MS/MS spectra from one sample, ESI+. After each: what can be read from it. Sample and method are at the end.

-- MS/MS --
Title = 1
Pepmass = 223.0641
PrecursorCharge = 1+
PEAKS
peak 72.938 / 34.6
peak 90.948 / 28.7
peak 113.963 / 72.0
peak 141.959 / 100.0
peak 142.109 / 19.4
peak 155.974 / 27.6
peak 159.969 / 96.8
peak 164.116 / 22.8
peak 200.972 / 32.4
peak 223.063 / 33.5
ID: Likely inorganic or metal-containing ion. tR 7.6 min.

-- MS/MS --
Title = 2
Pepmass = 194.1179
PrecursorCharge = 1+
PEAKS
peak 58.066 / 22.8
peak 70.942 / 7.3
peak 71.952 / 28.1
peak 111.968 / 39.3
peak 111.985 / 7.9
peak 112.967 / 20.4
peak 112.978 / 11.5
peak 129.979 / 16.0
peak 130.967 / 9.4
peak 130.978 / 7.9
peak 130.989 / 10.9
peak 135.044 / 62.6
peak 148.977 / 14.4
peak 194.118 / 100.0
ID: Likely formula C11H16NO2 ([M]+, ion C11H16NO2+). tR 7.7 min.

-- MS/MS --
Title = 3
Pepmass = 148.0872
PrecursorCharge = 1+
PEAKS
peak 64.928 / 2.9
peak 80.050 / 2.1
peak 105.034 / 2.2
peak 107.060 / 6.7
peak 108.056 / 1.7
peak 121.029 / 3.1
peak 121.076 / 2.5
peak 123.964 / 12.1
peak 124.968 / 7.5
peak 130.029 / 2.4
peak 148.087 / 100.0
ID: Ion formula probably C8H10N3+. tR 7.7 min.

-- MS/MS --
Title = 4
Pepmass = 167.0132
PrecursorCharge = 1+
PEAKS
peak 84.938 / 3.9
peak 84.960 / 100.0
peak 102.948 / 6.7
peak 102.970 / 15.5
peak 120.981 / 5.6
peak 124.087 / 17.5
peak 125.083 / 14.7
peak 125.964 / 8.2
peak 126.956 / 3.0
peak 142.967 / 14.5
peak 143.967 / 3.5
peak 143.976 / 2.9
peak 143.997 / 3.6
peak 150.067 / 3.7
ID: Likely inorganic or metal-containing ion. tR 7.7 min.

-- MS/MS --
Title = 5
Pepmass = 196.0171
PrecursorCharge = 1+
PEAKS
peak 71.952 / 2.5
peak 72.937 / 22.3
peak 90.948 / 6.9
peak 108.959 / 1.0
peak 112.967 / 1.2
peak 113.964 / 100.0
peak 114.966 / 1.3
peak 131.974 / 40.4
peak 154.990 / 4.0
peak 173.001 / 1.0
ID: Likely inorganic or metal-containing ion. tR 7.7 min.

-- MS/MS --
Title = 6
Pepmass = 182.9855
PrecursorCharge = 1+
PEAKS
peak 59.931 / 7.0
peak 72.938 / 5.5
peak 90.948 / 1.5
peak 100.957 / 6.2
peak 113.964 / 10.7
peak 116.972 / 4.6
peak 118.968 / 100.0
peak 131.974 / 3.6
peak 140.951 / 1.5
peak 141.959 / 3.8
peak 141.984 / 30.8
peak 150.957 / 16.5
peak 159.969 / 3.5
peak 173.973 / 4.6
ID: Likely inorganic or metal-containing ion. tR 7.7 min.

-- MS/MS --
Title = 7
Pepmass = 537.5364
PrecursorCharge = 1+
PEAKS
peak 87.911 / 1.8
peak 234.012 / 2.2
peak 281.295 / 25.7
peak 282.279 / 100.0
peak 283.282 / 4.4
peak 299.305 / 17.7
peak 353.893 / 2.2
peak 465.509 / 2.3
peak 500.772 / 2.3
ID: [M+H]+ of C34H68N2O2; a weak lead is N-[2-(hexadecanoylamino)ethyl]hexadecanamide, CCCCCCCCCCCCCCCC(=O)NCCNC(=O)CCCCCCCCCCCCCCC or something close to it. tR 7.7 min.
Structure candidates for C34H68N2O2 [M+H]+, most likely first: N-[2-(hexadecanoylamino)ethyl]hexadecanamide, CCCCCCCCCCCCCCCC(=O)NCCNC(=O)CCCCCCCCCCCCCCC 0.68; not listed 0.32
Peaks: 299.305: C18H39N2O+; 282.279: C18H36NO+; 281.295: C18H37N2+

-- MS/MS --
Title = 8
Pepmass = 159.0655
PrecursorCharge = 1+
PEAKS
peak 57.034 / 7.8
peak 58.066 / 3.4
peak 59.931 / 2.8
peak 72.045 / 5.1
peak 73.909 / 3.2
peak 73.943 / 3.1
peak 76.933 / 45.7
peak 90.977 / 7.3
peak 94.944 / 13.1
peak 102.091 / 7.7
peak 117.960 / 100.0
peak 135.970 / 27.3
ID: Likely inorganic or metal-containing ion. tR 7.7 min.

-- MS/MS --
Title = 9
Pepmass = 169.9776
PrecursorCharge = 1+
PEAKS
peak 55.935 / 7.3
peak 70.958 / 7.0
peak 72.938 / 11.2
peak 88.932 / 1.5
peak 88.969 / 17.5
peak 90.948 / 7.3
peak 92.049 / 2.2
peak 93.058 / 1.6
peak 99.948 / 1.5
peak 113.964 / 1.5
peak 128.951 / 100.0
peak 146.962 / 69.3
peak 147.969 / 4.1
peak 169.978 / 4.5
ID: Likely inorganic or metal-containing ion. tR 7.7 min.

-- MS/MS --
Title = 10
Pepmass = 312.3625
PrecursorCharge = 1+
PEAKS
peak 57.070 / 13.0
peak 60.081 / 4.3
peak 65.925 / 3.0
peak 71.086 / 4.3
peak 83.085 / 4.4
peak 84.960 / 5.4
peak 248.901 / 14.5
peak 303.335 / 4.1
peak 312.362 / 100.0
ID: No confident match or formula. tR 7.8 min.

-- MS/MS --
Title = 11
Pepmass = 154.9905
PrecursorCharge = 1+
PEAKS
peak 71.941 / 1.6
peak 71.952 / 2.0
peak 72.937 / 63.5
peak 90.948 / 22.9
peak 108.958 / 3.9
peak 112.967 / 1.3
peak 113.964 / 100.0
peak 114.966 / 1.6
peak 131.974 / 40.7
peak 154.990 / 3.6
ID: Likely inorganic or metal-containing ion. tR 7.8 min.

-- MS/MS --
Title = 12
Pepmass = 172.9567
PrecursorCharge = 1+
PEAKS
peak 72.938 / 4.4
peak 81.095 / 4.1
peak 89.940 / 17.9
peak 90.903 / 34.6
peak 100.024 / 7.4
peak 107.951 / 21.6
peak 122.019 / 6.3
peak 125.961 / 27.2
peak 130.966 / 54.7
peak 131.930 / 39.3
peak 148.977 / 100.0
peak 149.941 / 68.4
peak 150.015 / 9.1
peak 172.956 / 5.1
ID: Likely inorganic or metal-containing ion. tR 7.8 min.

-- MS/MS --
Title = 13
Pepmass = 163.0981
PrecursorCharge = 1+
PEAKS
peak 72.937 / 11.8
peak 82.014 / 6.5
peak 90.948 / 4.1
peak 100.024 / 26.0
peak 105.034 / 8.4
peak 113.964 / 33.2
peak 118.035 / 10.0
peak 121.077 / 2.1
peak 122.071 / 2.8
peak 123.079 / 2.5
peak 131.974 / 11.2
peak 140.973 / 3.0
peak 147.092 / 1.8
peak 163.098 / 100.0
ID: Ion formula probably C8H11N4+. This spectrum alone may not be enough to confirm it. tR 7.9 min.

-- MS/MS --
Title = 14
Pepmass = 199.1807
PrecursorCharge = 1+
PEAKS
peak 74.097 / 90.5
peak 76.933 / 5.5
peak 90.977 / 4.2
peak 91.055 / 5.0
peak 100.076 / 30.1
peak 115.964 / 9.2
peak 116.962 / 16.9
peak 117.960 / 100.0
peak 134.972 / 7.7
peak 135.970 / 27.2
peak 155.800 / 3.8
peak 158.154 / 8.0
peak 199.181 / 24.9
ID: Likely formula C11H22N2O ([M+H]+, ion C11H23N2O+). tR 7.9 min.

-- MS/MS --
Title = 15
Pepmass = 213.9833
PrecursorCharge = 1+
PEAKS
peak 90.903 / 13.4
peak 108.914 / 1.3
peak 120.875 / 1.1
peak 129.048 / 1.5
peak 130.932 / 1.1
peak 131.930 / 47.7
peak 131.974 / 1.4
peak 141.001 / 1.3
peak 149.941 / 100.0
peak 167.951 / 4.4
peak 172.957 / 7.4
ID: Likely inorganic or metal-containing ion. tR 8.0 min.

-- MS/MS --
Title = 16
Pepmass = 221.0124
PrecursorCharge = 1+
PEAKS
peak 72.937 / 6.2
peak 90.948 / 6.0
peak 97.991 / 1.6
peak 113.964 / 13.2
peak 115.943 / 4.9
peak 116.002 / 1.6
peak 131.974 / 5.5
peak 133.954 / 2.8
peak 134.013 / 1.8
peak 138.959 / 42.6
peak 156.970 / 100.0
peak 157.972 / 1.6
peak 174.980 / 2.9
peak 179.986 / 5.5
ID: Likely inorganic or metal-containing ion. tR 8.0 min.

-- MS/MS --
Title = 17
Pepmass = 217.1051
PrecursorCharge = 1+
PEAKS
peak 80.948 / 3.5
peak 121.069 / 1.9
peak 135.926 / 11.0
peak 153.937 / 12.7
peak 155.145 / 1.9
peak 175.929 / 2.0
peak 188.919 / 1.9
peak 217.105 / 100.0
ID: Likely inorganic or metal-containing ion. tR 8.0 min.

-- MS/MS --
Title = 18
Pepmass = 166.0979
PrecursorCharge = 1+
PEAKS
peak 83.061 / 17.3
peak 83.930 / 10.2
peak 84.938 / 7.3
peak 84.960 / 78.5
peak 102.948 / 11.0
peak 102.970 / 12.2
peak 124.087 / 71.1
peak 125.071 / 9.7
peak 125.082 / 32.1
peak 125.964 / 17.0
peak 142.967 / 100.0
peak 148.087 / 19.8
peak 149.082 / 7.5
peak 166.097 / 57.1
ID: Likely formula C8H11N3O ([M+H]+, ion C8H12N3O+). Some main peaks are unassigned, so the spectrum may be mixed. tR 8.1 min.

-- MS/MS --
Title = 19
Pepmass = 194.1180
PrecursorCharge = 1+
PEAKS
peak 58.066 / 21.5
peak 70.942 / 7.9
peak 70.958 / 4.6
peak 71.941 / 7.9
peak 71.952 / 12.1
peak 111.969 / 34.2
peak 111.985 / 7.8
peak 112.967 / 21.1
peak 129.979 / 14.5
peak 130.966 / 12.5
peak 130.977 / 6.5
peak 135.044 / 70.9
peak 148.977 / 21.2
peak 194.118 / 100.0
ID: Likely formula C11H16NO2 ([M]+, ion C11H16NO2+). tR 8.2 min.

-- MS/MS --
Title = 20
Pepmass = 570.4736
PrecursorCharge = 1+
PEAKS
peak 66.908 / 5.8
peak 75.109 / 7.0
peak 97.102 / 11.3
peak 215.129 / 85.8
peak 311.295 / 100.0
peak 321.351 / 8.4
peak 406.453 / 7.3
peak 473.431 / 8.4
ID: Formula candidates: C33H64NO6+ (78% of fragment height). If C33H64NO6+: fragments: 321.351 C23H45+, 311.295 C20H39O2+, 215.129 C11H19O4+, 97.102 C7H13+. tR 8.2 min.

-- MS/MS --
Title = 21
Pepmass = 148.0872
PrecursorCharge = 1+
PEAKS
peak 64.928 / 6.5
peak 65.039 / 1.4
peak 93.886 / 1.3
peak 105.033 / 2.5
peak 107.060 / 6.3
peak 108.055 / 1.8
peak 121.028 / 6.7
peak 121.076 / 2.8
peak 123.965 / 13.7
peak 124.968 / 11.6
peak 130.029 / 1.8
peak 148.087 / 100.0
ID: Ion formula probably C8H10N3+. This scan alone may not settle the call. tR 8.2 min.

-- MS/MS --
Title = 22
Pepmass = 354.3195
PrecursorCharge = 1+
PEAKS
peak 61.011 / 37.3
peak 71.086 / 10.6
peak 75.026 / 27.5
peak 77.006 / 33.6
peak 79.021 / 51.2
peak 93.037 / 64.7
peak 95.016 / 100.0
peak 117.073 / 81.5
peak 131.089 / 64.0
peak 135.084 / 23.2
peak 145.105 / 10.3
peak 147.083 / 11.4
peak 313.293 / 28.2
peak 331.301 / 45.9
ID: Not annotated. tR 8.2 min.

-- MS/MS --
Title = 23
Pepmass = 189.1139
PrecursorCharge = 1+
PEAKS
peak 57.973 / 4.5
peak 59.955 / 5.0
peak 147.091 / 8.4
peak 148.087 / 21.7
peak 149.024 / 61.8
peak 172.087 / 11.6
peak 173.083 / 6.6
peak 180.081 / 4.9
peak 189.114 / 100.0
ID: The ion is C10H13N4+. tR 8.2 min.

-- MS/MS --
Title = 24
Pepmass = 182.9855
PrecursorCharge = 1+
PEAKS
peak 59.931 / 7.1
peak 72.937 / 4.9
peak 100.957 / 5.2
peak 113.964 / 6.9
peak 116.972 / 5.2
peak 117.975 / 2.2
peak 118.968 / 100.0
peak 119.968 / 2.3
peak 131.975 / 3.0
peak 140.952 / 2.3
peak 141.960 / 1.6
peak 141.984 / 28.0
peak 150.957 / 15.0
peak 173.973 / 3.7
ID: Likely inorganic or metal-containing ion. tR 8.2 min.

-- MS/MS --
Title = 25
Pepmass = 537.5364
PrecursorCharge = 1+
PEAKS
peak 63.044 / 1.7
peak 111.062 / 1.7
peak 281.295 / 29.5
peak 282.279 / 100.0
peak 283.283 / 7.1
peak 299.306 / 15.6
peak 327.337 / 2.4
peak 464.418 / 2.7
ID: [M+H]+ of C34H68N2O2; a weak lead is N-[2-(hexadecanoylamino)ethyl]hexadecanamide, CCCCCCCCCCCCCCCC(=O)NCCNC(=O)CCCCCCCCCCCCCCC or something close to it. tR 8.2 min.
Structure candidates for C34H68N2O2 [M+H]+, most likely first: N-[2-(hexadecanoylamino)ethyl]hexadecanamide, CCCCCCCCCCCCCCCC(=O)NCCNC(=O)CCCCCCCCCCCCCCC 0.68; not listed 0.32
Peaks: 299.306: C18H39N2O+; 282.279: C18H36NO+; 281.295: C18H37N2+

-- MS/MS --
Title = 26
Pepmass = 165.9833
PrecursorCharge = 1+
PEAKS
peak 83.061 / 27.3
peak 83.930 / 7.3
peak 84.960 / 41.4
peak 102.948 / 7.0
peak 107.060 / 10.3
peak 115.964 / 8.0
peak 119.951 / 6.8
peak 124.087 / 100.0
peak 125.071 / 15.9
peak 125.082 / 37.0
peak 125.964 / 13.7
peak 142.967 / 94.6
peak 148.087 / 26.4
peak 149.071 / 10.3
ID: Likely inorganic or metal-containing ion. This scan alone may not settle the call. tR 8.2 min.

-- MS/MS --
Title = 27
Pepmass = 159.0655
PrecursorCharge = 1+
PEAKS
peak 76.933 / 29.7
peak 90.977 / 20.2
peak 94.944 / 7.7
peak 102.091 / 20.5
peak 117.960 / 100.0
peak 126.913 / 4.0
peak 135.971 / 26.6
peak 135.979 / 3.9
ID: Likely inorganic or metal-containing ion. tR 8.2 min.

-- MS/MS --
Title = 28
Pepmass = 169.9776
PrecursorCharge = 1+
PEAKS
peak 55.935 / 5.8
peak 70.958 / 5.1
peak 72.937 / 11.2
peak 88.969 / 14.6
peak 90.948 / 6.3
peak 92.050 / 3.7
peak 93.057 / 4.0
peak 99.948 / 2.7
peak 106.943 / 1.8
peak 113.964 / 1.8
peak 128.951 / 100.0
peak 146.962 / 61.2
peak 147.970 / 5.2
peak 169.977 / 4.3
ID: Likely inorganic or metal-containing ion. tR 8.2 min.

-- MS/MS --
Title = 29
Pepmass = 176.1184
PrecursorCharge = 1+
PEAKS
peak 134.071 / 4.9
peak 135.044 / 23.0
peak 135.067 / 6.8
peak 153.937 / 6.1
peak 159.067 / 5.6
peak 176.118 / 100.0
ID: Ion formula probably C10H14N3+. This spectrum alone may not be enough to confirm it. tR 8.2 min.

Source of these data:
Mass spectrometer: Q Exactive
Run type: standard
Method: C18 reversed-phase UHPLC, Q Exactive, LC-MS/MS
Material: Sigma chemical standard mixture
Data set: ONR - Primary - Standards
Tags: metabolomics, ONR, SEED, Standards
